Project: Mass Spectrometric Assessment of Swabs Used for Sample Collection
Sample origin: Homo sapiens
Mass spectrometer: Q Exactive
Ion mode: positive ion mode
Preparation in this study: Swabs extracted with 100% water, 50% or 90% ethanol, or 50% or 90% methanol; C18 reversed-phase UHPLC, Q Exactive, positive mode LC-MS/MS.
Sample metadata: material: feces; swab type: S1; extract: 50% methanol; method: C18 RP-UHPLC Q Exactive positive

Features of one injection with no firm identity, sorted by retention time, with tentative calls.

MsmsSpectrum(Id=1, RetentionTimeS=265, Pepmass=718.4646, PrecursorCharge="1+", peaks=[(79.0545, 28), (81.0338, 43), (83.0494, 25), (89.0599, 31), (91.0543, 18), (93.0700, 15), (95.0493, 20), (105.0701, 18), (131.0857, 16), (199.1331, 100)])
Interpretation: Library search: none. Ranked ion formulas (unconfirmed): C37H69NO10P+, score 0.74. If C37H69NO10P+: fragments: 199.1331 C11H19O3+, 131.0857 C10H11+, 105.0701 C8H9+, 95.0493 C6H7O+, 93.0700 C7H9+, 91.0543 C7H7+, 83.0494 C5H7O+, 81.0338 C5H5O+, 79.0545 C6H7+.

MsmsSpectrum(Id=2, RetentionTimeS=268, Pepmass=497.1991, PrecursorCharge="1+", peaks=[(73.0288, 45, "C3H5O2+"), (89.0599, 84, "C4H9O2+"), (95.0493, 57, "C6H7O+"), (117.0701, 99, "C9H9+"), (133.0862, 34), (133.1012, 34), (175.1123, 40, "C12H15O+"), (377.1580, 61, "C18H26NaO7+"), (437.1786, 83, "C20H30NaO9+"), (497.1995, 100, "precursor")])
Interpretation: Best ion formula, uncertain: C22H34NaO11+. Confidence 0.56.

MsmsSpectrum(Id=3, RetentionTimeS=268, Pepmass=417.2094, PrecursorCharge="1+", peaks=[(67.0546, 3, "C5H7+"), (73.0286, 5, "C3H5O2+"), (87.0441, 4, "C4H7O2+"), (89.0599, 19, "C4H9O2+"), (121.0751, 5), (133.0860, 7), (275.1094, 3, "C10H20NaO7+"), (319.1368, 36, "C12H24NaO8+"), (359.2047, 11, "C16H32NaO7+"), (417.2087, 100, "precursor")])
Interpretation: Likely formula C18H34O9 ([M+Na]+, ion C18H34NaO9+). Confidence 0.77.
Candidates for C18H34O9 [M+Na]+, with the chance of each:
CCCCCC(=O)OCCOCCOCCOCCOCCOCC(=O)O, p=10%
something else, p=90%

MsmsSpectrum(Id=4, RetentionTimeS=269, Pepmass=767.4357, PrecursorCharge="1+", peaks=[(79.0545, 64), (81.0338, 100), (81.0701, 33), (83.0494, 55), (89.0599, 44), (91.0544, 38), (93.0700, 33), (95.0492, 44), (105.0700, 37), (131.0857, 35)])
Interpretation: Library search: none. No confident formula. Fragments with one fitting formula: 131.0857 C10H11+, 105.0700 C8H9+, 95.0492 C6H7O+, 93.0700 C7H9+, 91.0544 C7H7+, 89.0599 C4H9O2+, 83.0494 C5H7O+, 81.0701 C6H9+, 81.0338 C5H5O+, 79.0545 C6H7+.

MsmsSpectrum(Id=5, RetentionTimeS=269, Pepmass=547.3321, PrecursorCharge="1+", peaks=[(73.0288, 21, "C3H5O2+"), (79.0545, 13, "C6H7+"), (81.0337, 15, "C5H5O+"), (81.0700, 9, "C6H9+"), (83.0493, 11, "C5H7O+"), (87.0443, 18, "C4H7O2+"), (89.0599, 100, "C4H9O2+ from *CCOCCO"), (102.0677, 8), (133.0861, 47), (177.1127, 10)])
Interpretation: [M+H]+ of C24H50O13, probably dodecaethylene glycol, OCCOCCOCCOCCOCCOCCOCCOCCOCCOCCOCCOCCO. Confidence 0.83.
Candidates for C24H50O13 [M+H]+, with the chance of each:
dodecaethylene glycol, OCCOCCOCCOCCOCCOCCOCCOCCOCCOCCOCCOCCO, p=83%
something else, p=17%

MsmsSpectrum(Id=6, RetentionTimeS=270, Pepmass=461.2356, PrecursorCharge="1+", peaks=[(73.0287, 4, "C3H5O2+"), (79.0543, 2, "C6H7+"), (81.0338, 2, "C5H5O+"), (87.0443, 3, "C4H7O2+"), (89.0599, 14, "C4H9O2+"), (133.0863, 7), (319.1373, 4, "C12H24NaO8+"), (363.1633, 13, "C14H28NaO9+"), (403.2313, 17, "C18H36NaO8+"), (461.2365, 100, "precursor")])
Interpretation: Best ion formula, uncertain: C20H38NaO10+. Confidence 0.79.
Candidates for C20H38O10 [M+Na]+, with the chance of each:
CCCCCC(=O)OCCOCCOCCOCCOCCOCCOCC(=O)O, p=18%
something else, p=82%

MsmsSpectrum(Id=7, RetentionTimeS=271, Pepmass=535.3088, PrecursorCharge="1+", peaks=[(73.0288, 7, "C3H5O2+"), (79.0545, 2, "C6H7+"), (80.0547, 3), (87.0443, 4, "C4H7O2+"), (89.0598, 14, "C4H9O2+"), (102.0677, 3), (133.0861, 6), (177.1125, 2), (419.2251, 2, "C18H36NaO9+"), (535.3094, 100, "precursor")])
Interpretation: Likely formula C24H48O11 ([M+Na]+, ion C24H48NaO11+). Another ion of the same compound would help confirm this. Confidence 0.71.

MsmsSpectrum(Id=8, RetentionTimeS=273, Pepmass=297.1307, PrecursorCharge="1+", peaks=[(67.0547, 12, "C5H7+"), (91.0544, 16, "C7H7+"), (93.0700, 11, "C7H9+"), (95.0856, 88, "C7H11+"), (119.0857, 39, "C9H11+"), (155.1067, 10, "C9H15O2+"), (159.1170, 15, "C12H15+"), (177.1276, 16, "C12H17O+"), (237.1100, 39, "C11H18NaO4+"), (297.1305, 100, "precursor")])
Interpretation: Likely formula C13H22O6 ([M+Na]+, ion C13H22NaO6+). Confidence 0.79.
Candidates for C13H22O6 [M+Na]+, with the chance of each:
(3,5-diacetyloxy-2,4-dimethylpentyl) acetate, CC(=O)OCC(C)C(OC(C)=O)C(C)COC(C)=O, p=5%
2,2-bis(acetyloxymethyl)pentyl acetate, CCCC(COC(C)=O)(COC(C)=O)COC(C)=O, p=5%
4,7-diacetyloxyheptyl acetate, CC(=O)OCCCC(CCCOC(C)=O)OC(C)=O, p=4%
something else, p=86%
